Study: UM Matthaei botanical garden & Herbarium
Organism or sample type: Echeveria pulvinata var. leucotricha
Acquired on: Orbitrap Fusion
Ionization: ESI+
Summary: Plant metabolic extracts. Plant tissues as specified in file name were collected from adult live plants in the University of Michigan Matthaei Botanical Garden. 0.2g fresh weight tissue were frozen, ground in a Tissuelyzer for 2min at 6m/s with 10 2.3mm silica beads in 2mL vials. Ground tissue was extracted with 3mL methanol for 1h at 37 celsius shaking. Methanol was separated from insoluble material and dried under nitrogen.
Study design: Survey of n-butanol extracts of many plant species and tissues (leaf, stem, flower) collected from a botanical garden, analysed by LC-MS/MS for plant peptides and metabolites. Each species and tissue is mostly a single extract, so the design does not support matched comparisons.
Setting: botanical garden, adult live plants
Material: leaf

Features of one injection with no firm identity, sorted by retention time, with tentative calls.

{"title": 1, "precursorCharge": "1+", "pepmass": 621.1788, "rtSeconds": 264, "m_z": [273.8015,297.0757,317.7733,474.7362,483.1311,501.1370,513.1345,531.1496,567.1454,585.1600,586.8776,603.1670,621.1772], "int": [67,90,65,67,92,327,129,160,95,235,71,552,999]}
Ion formula C27H34NaO15+; adduct and structure open.

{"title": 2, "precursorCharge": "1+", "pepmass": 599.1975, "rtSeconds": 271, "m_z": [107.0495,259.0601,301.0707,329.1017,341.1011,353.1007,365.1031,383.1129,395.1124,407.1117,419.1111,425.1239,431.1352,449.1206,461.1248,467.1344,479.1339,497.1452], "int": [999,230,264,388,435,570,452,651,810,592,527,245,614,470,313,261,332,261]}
[M+H]+ of C27H34O15; best candidate, uncertain: Phloretin + C-Hex, C-Hex, O=C(CCc1ccc(O)cc1)c1c(O)c(C2OC(CO)C(O)C(O)C2O)c(O)c(C2OC(CO)C(O)C(O)C2O)c1O.

{"title": 3, "precursorCharge": "1+", "pepmass": 790.3136, "rtSeconds": 281, "m_z": [97.0654,99.0444,125.0599,143.0703,145.1015,151.0753,173.0961,177.1268,187.1116,191.1061,205.1225,209.1177,215.1067,233.1170,251.1273,269.1383,395.1694,413.1793], "int": [134,114,762,953,199,116,432,148,487,350,698,120,949,999,468,117,144,440], "assignment": ["C6H9O+","C5H7O2+","C7H9O2+","C7H11O3+","C11H13+","C9H11O2+","C12H13O+","","C13H15O+","","C13H17O2+","C12H17O3+","C14H15O2+","C14H17O3+","","C14H21O5+","","C30H23NO+•"]}
Tentative composition C35H52NO19+. This scan alone may not settle the call. (p = 0.87)

{"title": 4, "precursorCharge": "1+", "pepmass": 437.1448, "rtSeconds": 282, "m_z": [85.0290,107.0495,151.0392,181.0495,193.0496,211.0600,235.0598,247.0593,259.0609,275.0912,277.0700,287.0913,299.0930,317.1023,341.1018,353.1018,365.1022,383.1135], "int": [62,999,105,58,146,157,205,46,66,77,56,233,116,214,294,365,138,95], "assignment": ["C4H5O2+","C7H7O+","C8H7O3+","C9H9O4+","C10H9O4+","C10H11O5+","C12H11O5+","","C14H11O5+","C15H15O5+","","C16H15O5+","C17H15O5+","C17H17O6+","C19H17O6+","C20H17O6+","C21H17O6+","C21H19O7+"]}
[M+H]+ of C21H24O10; probably Nothofagin, O=C(CCc1ccc(O)cc1)c1c(O)cc(O)c(C2OC(CO)C(O)C(O)C2O)c1O or a near isomer. Likely class: Linear 1,3-diarylpropanoids. (p = 0.74).
Chance of each structure for C21H24O10 [M+H]+: Nothofagin, O=C(CCc1ccc(O)cc1)c1c(O)cc(O)c(C2OC(CO)C(O)C(O)C2O)c1O, p=0.47; Phloridzin, O=C(CCc1ccc(O)cc1)c1c(O)cc(O)cc1OC1OC(CO)C(O)C(O)C1O, p=0.03; not listed, p=0.50

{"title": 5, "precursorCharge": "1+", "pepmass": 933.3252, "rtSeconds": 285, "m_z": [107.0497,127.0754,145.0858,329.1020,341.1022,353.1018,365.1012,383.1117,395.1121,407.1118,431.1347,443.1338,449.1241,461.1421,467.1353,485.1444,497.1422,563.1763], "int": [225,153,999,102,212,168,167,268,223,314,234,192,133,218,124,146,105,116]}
Low-mass fragments fit 145.0858 C7H13O3+, 127.0754 C7H11O2+, 107.0497 C7H7O+. No confident formula. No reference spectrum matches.

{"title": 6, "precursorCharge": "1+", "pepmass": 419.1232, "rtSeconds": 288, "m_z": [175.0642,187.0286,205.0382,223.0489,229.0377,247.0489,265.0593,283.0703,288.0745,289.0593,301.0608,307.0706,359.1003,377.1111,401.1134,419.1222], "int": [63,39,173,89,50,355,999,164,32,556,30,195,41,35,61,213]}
Reads as metal adduct ion. (p = 0.71)

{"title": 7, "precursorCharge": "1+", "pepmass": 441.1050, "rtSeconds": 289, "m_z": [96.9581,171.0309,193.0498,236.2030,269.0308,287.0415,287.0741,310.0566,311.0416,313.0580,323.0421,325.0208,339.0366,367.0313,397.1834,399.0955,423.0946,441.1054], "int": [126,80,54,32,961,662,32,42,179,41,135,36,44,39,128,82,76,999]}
Ranked ion formulas (unconfirmed): C20H17N4O8+ (score 0.28, explains 79%). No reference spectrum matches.

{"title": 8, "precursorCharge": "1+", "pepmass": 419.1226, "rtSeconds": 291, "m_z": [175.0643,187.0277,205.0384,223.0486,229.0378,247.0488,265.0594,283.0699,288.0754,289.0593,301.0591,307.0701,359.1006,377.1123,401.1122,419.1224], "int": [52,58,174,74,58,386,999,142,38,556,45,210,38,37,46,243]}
Reads as metal adduct ion. (p = 0.71)

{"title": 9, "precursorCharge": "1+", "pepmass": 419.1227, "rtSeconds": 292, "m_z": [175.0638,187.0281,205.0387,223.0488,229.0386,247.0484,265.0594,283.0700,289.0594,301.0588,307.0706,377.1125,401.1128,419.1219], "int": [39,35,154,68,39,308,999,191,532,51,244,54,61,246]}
Reads as metal adduct ion. (p = 0.71)

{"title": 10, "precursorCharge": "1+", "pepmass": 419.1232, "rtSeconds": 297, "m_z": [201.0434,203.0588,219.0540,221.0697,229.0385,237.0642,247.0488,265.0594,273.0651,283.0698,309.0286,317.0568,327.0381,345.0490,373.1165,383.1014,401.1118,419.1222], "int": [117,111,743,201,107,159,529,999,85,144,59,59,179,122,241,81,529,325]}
Reads as metal adduct ion. (p = 0.53)

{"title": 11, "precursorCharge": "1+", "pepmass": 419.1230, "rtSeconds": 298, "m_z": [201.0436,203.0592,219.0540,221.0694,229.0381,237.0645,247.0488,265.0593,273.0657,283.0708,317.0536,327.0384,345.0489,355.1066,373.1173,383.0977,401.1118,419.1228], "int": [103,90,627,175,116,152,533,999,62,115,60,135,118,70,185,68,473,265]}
Reads as metal adduct ion. (p = 0.53)

{"title": 12, "precursorCharge": "1+", "pepmass": 773.1932, "rtSeconds": 298, "m_z": [71.0498,85.0290,127.0390,129.0546,163.0389,181.0496,303.0497,307.0808,325.0917], "int": [138,202,43,90,999,40,402,81,146], "assignment": ["C4H7O+","C4H5O2+","C6H7O3+","C6H9O3+","C9H7O3+","C9H9O4+","C15H11O7+","","C15H17O8+"]}
C36H37O19+; most likely C36H36O19 as [M+H]+. No structure assigned. Likely class: Flavonoids. (p = 0.99).
Chance of each structure for C36H36O19 [M+H]+: CC1OC(OCC2OC(Oc3c(-c4ccc(O)c(O)c4)oc4cc(O)cc(O)c4c3=O)C(O)C(O)C2OC(=O)C=Cc2ccc(O)c(O)c2)C(O)C(O)C1O (in silico), p=0.04; CC1OC(Oc2c(-c3ccc(O)c(O)c3)oc3cc(O)cc(O)c3c2=O)C(OC2OC(COC(=O)C=Cc3ccc(O)c(O)c3)C(O)C(O)C2O)C(O)C1O, p=0.03; CC1OC(Oc2cc(O)c3c(=O)c(OC4OC(COC(=O)C=Cc5ccc(O)c(O)c5)C(O)C(O)C4O)c(-c4ccc(O)c(O)c4)oc3c2)C(O)C(O)C1O, p=0.03; not listed, p=0.90

{"title": 13, "precursorCharge": "1+", "pepmass": 773.1930, "rtSeconds": 300, "m_z": [71.0498,85.0290,129.0548,163.0389,181.0498,303.0498,307.0810,325.0907], "int": [137,193,87,999,54,389,89,142], "assignment": ["C4H7O+","C4H5O2+","C6H9O3+","C9H7O3+","C9H9O4+","C15H11O7+","C15H15O7+",""]}
C36H37O19+; most likely C36H36O19 as [M+H]+. No structure assigned. Likely class: Flavonoids. (p = 0.99).
Chance of each structure for C36H36O19 [M+H]+: CC1OC(OCC2OC(Oc3c(-c4ccc(O)c(O)c4)oc4cc(O)cc(O)c4c3=O)C(O)C(O)C2OC(=O)C=Cc2ccc(O)c(O)c2)C(O)C(O)C1O (in silico), p=0.04; CC1OC(Oc2c(-c3ccc(O)c(O)c3)oc3cc(O)cc(O)c3c2=O)C(OC2OC(COC(=O)C=Cc3ccc(O)c(O)c3)C(O)C(O)C2O)C(O)C1O, p=0.03; CC1OC(Oc2cc(O)c3c(=O)c(OC4OC(COC(=O)C=Cc5ccc(O)c(O)c5)C(O)C(O)C4O)c(-c4ccc(O)c(O)c4)oc3c2)C(O)C(O)C1O, p=0.03; not listed, p=0.90

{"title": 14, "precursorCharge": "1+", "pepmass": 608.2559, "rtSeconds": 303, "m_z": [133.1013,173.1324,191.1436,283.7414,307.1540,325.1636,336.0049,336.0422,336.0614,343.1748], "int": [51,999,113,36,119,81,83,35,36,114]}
Low-mass fragments fit 173.1324 C13H17+, 133.1013 C10H13+. No confident formula. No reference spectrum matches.

{"title": 15, "precursorCharge": "1+", "pepmass": 506.2243, "rtSeconds": 304, "m_z": [131.0856,145.1012,149.0961,163.1118,191.1065,205.1224,223.1328], "int": [471,129,115,54,145,285,999], "assignment": ["C10H11+","C11H13+","C10H13O+","C11H15O+","C12H15O2+","C13H17O2+","C13H19O3+"]}
Tentative composition C22H36NO12+. This scan alone may not settle the call. (p = 0.64)

{"title": 16, "precursorCharge": "1+", "pepmass": 506.2244, "rtSeconds": 305, "m_z": [131.0856,145.1013,149.0964,163.1111,191.1065,205.1225,223.1328], "int": [491,128,101,55,128,244,999], "assignment": ["C10H11+","C11H13+","C10H13O+","","C12H15O2+","C13H17O2+","C13H19O3+"]}
Tentative composition C22H36NO12+. This scan alone may not settle the call. (p = 0.73)

{"title": 17, "precursorCharge": "1+", "pepmass": 511.1797, "rtSeconds": 305, "m_z": [79.9772,175.0680,243.0476,263.1250,287.0374,289.0533,323.1168,396.0015,425.1749,467.1894,508.3185,511.1791], "int": [27,33,94,41,479,263,55,33,41,366,32,999], "assignment": ["","","C8H12NaO7+","","C9H12NaO9+","C9H14NaO9+","","","","C21H32NaO10+","","precursor"]}
C22H32NaO12+; most likely C22H32O12 as [M+Na]+. No structure assigned. This scan alone may not settle the call. (p = 0.88)

{"title": 18, "precursorCharge": "1+", "pepmass": 787.2090, "rtSeconds": 318, "m_z": [71.0498,85.0289,129.0548,145.0285,177.0546,195.0652,303.0498,321.0963,339.1069], "int": [128,182,73,40,999,32,272,67,130], "assignment": ["C4H7O+","C4H5O2+","C6H9O3+","","C10H9O3+","","C15H11O7+","",""]}
C37H39O19+; most likely C37H38O19 as [M+H]+. No structure assigned. Likely class: Flavonoids. (p = 0.99).
Chance of each structure for C37H38O19 [M+H]+: COc1cc(C=CC(=O)OCC2OC(Oc3c(-c4ccc(O)c(O)c4)oc4cc(O)cc(O)c4c3=O)C(OC3OC(C)C(O)C(O)C3O)C(O)C2O)ccc1O (in silico), p=0.07; COc1cc(C=CC(=O)OC2C(COC3OC(C)C(O)C(O)C3O)OC(Oc3c(-c4ccc(O)c(O)c4)oc4cc(O)cc(O)c4c3=O)C(O)C2O)ccc1O (in silico), p=0.04; not listed, p=0.89

{"title": 19, "precursorCharge": "1+", "pepmass": 787.2081, "rtSeconds": 320, "m_z": [71.0498,85.0290,129.0548,145.0284,177.0546,195.0653,303.0500,321.0969,339.1074], "int": [94,177,87,30,999,32,252,71,147], "assignment": ["C4H7O+","C4H5O2+","C6H9O3+","","C10H9O3+","","C15H11O7+","C16H17O7+","C16H19O8+"]}
C37H39O19+; most likely C37H38O19 as [M+H]+. No structure assigned. Likely class: Flavonoids. (p = 0.99).
Chance of each structure for C37H38O19 [M+H]+: COc1cc(C=CC(=O)OCC2OC(Oc3c(-c4ccc(O)c(O)c4)oc4cc(O)cc(O)c4c3=O)C(OC3OC(C)C(O)C(O)C3O)C(O)C2O)ccc1O (in silico), p=0.07; COc1cc(C=CC(=O)OC2C(COC3OC(C)C(O)C(O)C3O)OC(Oc3c(-c4ccc(O)c(O)c4)oc4cc(O)cc(O)c4c3=O)C(O)C2O)ccc1O (in silico), p=0.04; not listed, p=0.89

{"title": 20, "precursorCharge": "1+", "pepmass": 809.1894, "rtSeconds": 320, "m_z": [71.0499,85.0290,129.0553,177.0548,199.0357,339.1057,507.1474,809.1874], "int": [66,112,44,209,57,31,999,61], "assignment": ["C4H7O+","C4H5O2+","C6H9O3+","C10H9O3+","","","C22H28NaO12+","precursor"]}
Tentatively COc1cc(C=CC(=O)OC2C(Oc3c(-c4ccc(O)c(O)c4)oc4cc(O)cc(O)c4c3=O)OC(COC3OC(C)C(O)C(O)C3O)C(O)C2O)ccc1O or a related isomer (C37H38O19, [M+Na]+). Likely class: Flavonoids. (p = 0.52).
Chance of each structure for C37H38O19 [M+Na]+: COc1cc(C=CC(=O)OCC2OC(OC3C(Oc4c(-c5ccc(O)c(O)c5)oc5cc(O)cc(O)c5c4=O)OC(C)C(O)C3O)C(O)C(O)C2O)ccc1O, p=0.18; COc1cc(C=CC(=O)OC2C(Oc3c(-c4ccc(O)c(O)c4)oc4cc(O)cc(O)c4c3=O)OC(COC3OC(C)C(O)C(O)C3O)C(O)C2O)ccc1O, p=0.07; COc1cc(C=CC(=O)OCC2OC(Oc3c(-c4ccc(O)c(O)c4)oc4cc(O)cc(O)c4c3=O)C(OC3OC(C)C(O)C(O)C3O)C(O)C2O)ccc1O (in silico), p=0.04; not listed, p=0.71

{"title": 21, "precursorCharge": "1+", "pepmass": 787.2077, "rtSeconds": 321, "m_z": [71.0498,85.0289,129.0546,145.0287,177.0546,195.0651,303.0500,321.0957,339.1076], "int": [118,170,67,39,999,32,253,86,139], "assignment": ["C4H7O+","C4H5O2+","C6H9O3+","","C10H9O3+","","C15H11O7+","","C16H19O8+"]}
C37H39O19+; most likely C37H38O19 as [M+H]+. No structure assigned. Likely class: Flavonoids. (p = 0.99).
Chance of each structure for C37H38O19 [M+H]+: COc1cc(C=CC(=O)OCC2OC(Oc3c(-c4ccc(O)c(O)c4)oc4cc(O)cc(O)c4c3=O)C(OC3OC(C)C(O)C(O)C3O)C(O)C2O)ccc1O (in silico), p=0.07; COc1cc(C=CC(=O)OC2C(COC3OC(C)C(O)C(O)C3O)OC(Oc3c(-c4ccc(O)c(O)c4)oc4cc(O)cc(O)c4c3=O)C(O)C2O)ccc1O (in silico), p=0.04; not listed, p=0.89

{"title": 22, "precursorCharge": "1+", "pepmass": 787.2084, "rtSeconds": 321, "m_z": [71.0498,85.0289,129.0554,145.0290,177.0546,195.0658,303.0499,321.0978,339.1073], "int": [102,165,60,44,999,40,283,90,135], "assignment": ["C4H7O+","C4H5O2+","C6H9O3+","C9H5O2+","C10H9O3+","C10H11O4+","C15H11O7+","C16H17O7+","C16H19O8+"]}
C37H39O19+; most likely C37H38O19 as [M+H]+. No structure assigned. Likely class: Flavonoids. (p = 0.99).
Chance of each structure for C37H38O19 [M+H]+: COc1cc(C=CC(=O)OCC2OC(Oc3c(-c4ccc(O)c(O)c4)oc4cc(O)cc(O)c4c3=O)C(OC3OC(C)C(O)C(O)C3O)C(O)C2O)ccc1O (in silico), p=0.07; COc1cc(C=CC(=O)OC2C(COC3OC(C)C(O)C(O)C3O)OC(Oc3c(-c4ccc(O)c(O)c4)oc4cc(O)cc(O)c4c3=O)C(O)C2O)ccc1O (in silico), p=0.04; not listed, p=0.89

{"title": 23, "precursorCharge": "1+", "pepmass": 787.2090, "rtSeconds": 322, "m_z": [71.0499,85.0290,127.0389,129.0550,177.0546,195.0661,303.0497,321.0959,336.0267,336.0641,339.1058,443.1056], "int": [114,154,35,106,999,40,259,93,35,89,130,32], "assignment": ["C4H7O+","C4H5O2+","","C6H9O3+","C10H9O3+","","C15H11O7+","","","","",""]}
C37H39O19+; most likely C37H38O19 as [M+H]+. No structure assigned. Likely class: Flavonoids. (p = 0.98).
Chance of each structure for C37H38O19 [M+H]+: COc1cc(C=CC(=O)OCC2OC(Oc3c(-c4ccc(O)c(O)c4)oc4cc(O)cc(O)c4c3=O)C(OC3OC(C)C(O)C(O)C3O)C(O)C2O)ccc1O (in silico), p=0.07; COc1cc(C=CC(=O)OC2C(COC3OC(C)C(O)C(O)C3O)OC(Oc3c(-c4ccc(O)c(O)c4)oc4cc(O)cc(O)c4c3=O)C(O)C2O)ccc1O (in silico), p=0.04; not listed, p=0.89

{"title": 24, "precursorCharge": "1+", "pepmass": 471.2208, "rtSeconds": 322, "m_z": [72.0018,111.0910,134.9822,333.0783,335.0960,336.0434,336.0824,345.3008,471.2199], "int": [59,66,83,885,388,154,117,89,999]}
Ion formula C21H36NaO10+; adduct and structure open. This scan alone may not settle the call.

{"title": 25, "precursorCharge": "1+", "pepmass": 787.2089, "rtSeconds": 323, "m_z": [71.0499,85.0290,128.8695,129.0553,163.0398,177.0545,303.0491,312.3513,313.0992,317.0656,321.0969,336.0387,336.0768,339.1080,343.9790,745.7317], "int": [110,233,32,70,37,999,274,32,36,63,67,54,62,167,51,42], "assignment": ["C4H7O+","C4H5O2+","","C6H9O3+","","C10H9O3+","","","","C16H13O7+","C16H17O7+","","","C16H19O8+","",""]}
C37H39O19+; most likely C37H38O19 as [M+H]+. No structure assigned. Likely class: Flavonoids. (p = 0.97).
Chance of each structure for C37H38O19 [M+H]+: COc1cc(C=CC(=O)OCC2OC(Oc3c(-c4ccc(O)c(O)c4)oc4cc(O)cc(O)c4c3=O)C(OC3OC(C)C(O)C(O)C3O)C(O)C2O)ccc1O (in silico), p=0.07; COc1cc(C=CC(=O)OC2C(COC3OC(C)C(O)C(O)C3O)OC(Oc3c(-c4ccc(O)c(O)c4)oc4cc(O)cc(O)c4c3=O)C(O)C2O)ccc1O (in silico), p=0.04; not listed, p=0.89
